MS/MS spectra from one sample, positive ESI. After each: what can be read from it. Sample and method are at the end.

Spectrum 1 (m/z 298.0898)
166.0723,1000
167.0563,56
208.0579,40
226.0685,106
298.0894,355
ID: Ion formula C11H17NNaO7+; adduct and structure open. This ion alone may not settle the call. RT = 339 s

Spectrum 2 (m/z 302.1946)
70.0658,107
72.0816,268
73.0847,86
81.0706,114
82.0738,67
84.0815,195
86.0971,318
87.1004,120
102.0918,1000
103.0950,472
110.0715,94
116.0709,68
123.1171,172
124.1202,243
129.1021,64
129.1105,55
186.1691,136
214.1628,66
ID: Tentatively CC1(C)CC(OC(=O)CCC(=O)O)CC(C)(C)N1CCO (C15H27NO5, [M+H]+). (p = 0.58). RT = 342 s.
Fragment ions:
70.0658: C4H8N+
72.0816: C4H10N+
81.0706: C6H9+
84.0815: C5H10N+
86.0971: C5H12N+
102.0918: C5H12NO+
116.0709: C5H10NO2+
123.1171: C9H15+
Candidates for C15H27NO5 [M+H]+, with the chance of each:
CC1(C)CC(OC(=O)CCC(=O)O)CC(C)(C)N1CCO, p=58%
CCON1C(C)(C)CC(OC(=O)CCC(=O)O)CC1(C)C, p=5%
other, p=37%

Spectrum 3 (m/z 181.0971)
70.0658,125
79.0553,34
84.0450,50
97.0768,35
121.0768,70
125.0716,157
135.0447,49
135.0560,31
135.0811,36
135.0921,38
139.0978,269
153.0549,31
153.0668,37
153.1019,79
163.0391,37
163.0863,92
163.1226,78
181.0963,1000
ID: Tentative composition C9H13N2O2+. (p = 0.72). RT = 340 s.
Fragment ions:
70.0658: C4H8N+
79.0553: C6H7+
84.0450: C4H6NO+
97.0768: C5H9N2+
121.0768: C7H9N2+
125.0716: C6H9N2O+
135.0447: C8H7O2+
135.0560: C7H7N2O+
135.0921: C8H11N2+
153.0668: C7H9N2O2+
153.1019: C8H13N2O+
163.0863: C9H11N2O+
181.0963: C9H13N2O2+ (precursor)

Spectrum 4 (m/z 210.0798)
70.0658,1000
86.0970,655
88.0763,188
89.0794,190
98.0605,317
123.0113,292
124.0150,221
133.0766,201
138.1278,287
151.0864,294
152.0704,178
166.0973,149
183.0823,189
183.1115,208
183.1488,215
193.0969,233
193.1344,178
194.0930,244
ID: Tentative composition C7H16NO4S+. A better scan would help confirm this. Some main peaks are unassigned, so the spectrum may be mixed. RT = 326 s

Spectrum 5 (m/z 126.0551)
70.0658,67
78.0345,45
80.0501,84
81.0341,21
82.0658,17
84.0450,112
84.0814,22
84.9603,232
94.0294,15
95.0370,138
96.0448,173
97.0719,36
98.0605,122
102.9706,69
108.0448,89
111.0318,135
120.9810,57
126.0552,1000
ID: Ion formula C6H8NO2+; adduct and structure open. Possibly formed in the source. (p = 0.95). RT = 325 s.
Fragment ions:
70.0658: C4H8N+
78.0345: C5H4N+
80.0501: C5H6N+
81.0341: C5H5O+
82.0658: C5H8N+
84.0450: C4H6NO+
94.0294: C5H4NO+
95.0370: C5H5NO+•
96.0448: C5H6NO+
98.0605: C5H8NO+
108.0448: C6H6NO+
111.0318: C5H5NO2+•
126.0552: C6H8NO2+ (precursor)

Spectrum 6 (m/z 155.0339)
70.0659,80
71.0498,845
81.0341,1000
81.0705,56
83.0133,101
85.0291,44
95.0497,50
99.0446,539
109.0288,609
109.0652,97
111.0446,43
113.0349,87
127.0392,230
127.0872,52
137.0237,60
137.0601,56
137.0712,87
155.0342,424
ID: [M+H]+ of C7H6O4; probably patulin, O=C1C=C2C(=CCOC2O)O1 or a near isomer. (p = 0.75). RT = 329 s.
Fragment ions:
71.0498: C4H7O+
81.0341: C5H5O+
83.0133: C4H3O2+
85.0291: C4H5O2+
99.0446: C5H7O2+
109.0288: C6H5O2+
111.0446: C6H7O2+
127.0392: C6H7O3+
137.0237: C7H5O3+
155.0342: C7H7O4+ (precursor)
Candidates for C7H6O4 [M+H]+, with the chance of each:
patulin, O=C1C=C2C(=CCOC2O)O1, p=49%
neopatulin, O=C1C=C2COC(O)C=C2O1, p=6%
other, p=45%

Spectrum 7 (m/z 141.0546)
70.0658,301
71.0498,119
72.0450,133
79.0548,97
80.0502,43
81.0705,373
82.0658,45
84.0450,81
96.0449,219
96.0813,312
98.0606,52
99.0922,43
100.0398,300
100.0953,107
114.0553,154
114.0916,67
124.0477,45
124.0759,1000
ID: By mass alone: 100.0398 C4H6NO2+, 96.0449 C5H6NO+, 84.0450 C4H6NO+, 81.0705 C6H9+, 79.0548 C6H7+. RT = 333 s

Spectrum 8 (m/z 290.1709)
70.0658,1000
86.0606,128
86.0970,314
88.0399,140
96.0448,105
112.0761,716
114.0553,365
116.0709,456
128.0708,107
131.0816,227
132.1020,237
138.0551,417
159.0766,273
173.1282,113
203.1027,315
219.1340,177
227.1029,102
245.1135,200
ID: Tentative composition C12H24N3O5+. (p = 0.71). RT = 331 s.
Fragment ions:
70.0658: C4H8N+
86.0606: C4H8NO+
86.0970: C5H12N+
88.0399: C3H6NO2+
96.0448: C5H6NO+
112.0761: C6H10NO+
114.0553: C5H8NO2+
116.0709: C5H10NO2+
128.0708: C6H10NO2+
131.0816: C5H11N2O2+
132.1020: C6H14NO2+
138.0551: C7H8NO2+
159.0766: C6H11N2O3+
173.1282: C8H17N2O2+
203.1027: C8H15N2O4+
219.1340: C9H19N2O4+
227.1029: C10H15N2O4+
245.1135: C10H17N2O5+

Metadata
Sample origin: Streptomyces clavuligerus
Mass spectrometer: Q Exactive
Run details: genotype: nocE overexpression; extract: methanol
Data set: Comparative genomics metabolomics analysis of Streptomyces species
